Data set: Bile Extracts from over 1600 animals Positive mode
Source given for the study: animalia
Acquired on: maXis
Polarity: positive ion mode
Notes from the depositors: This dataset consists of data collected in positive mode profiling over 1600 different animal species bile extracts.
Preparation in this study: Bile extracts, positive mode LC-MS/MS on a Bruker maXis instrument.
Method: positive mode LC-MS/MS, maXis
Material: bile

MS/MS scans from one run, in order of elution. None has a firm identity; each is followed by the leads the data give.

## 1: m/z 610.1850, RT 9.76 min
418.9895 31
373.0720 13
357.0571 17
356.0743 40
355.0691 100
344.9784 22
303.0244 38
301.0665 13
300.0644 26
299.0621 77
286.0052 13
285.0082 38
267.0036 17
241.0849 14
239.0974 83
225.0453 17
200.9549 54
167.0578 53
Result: Reads as siloxane background ion. This scan alone may not settle the call. Estimated probability 0.93.

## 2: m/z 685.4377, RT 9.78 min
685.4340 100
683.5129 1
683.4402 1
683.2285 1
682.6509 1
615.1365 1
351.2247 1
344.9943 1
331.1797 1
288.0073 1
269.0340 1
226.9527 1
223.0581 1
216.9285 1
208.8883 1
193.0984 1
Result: Tentative composition C42H63NaO4P+. Another ion of the same compound would help confirm this.

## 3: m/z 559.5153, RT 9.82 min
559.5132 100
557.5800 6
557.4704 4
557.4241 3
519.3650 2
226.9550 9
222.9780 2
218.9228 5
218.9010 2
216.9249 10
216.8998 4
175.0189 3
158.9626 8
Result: Reads as inorganic or metal-containing ion. This scan alone may not settle the call. Estimated probability 0.76.

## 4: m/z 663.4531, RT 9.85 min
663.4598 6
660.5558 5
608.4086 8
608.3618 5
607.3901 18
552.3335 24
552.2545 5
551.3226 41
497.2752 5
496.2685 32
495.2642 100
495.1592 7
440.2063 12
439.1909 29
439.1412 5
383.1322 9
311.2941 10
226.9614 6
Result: Likely Tris(2,4-di-tert-butylphenyl)phosphate, CC(C)(C)c1ccc(OP(=O)(Oc2ccc(C(C)(C)C)cc2C(C)(C)C)Oc2ccc(C(C)(C)C)cc2C(C)(C)C)c(C(C)(C)C)c1 (C42H63O4P, [M+H]+). Class: Organic phosphoric acids and derivatives. Estimated probability 0.78.
Chance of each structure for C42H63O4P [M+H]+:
Tris(2,4-di-tert-butylphenyl)phosphate, CC(C)(C)c1ccc(OP(=O)(Oc2ccc(C(C)(C)C)cc2C(C)(C)C)Oc2ccc(C(C)(C)C)cc2C(C)(C)C)c(C(C)(C)C)c1 (78%)
not listed (22%)
Peaks:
m/z 495.2642 C30H40O4P+
m/z 552.3335 C34H49O4P+•
m/z 607.3901 C38H56O4P+ (loss of C4H8)
m/z 663.4598 C42H64O4P+ precursor

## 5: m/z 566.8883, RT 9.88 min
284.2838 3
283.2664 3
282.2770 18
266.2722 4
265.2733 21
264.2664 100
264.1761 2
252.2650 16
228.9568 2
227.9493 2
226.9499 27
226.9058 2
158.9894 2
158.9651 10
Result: Likely salt cluster ion: C8O8F12Na5+. This scan alone may not settle the call. Estimated probability 0.64.

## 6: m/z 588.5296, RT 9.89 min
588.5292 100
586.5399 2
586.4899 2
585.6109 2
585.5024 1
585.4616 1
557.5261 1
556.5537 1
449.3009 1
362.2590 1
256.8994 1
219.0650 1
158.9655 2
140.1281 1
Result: Composition C36H71NNaO3+; not identified further. Another ion of the same compound would help confirm this.

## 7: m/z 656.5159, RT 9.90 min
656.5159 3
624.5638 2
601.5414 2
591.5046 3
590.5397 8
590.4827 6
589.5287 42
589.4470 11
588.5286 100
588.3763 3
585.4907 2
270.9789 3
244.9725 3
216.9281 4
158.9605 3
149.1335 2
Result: Reads as inorganic or metal-containing ion. Estimated probability 0.80.

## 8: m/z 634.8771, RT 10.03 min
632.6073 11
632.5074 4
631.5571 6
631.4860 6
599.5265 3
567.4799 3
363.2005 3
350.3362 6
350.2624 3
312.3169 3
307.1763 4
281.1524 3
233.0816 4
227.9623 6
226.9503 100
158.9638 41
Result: Reads as inorganic or metal-containing ion. This scan alone may not settle the call. Estimated probability 0.78.
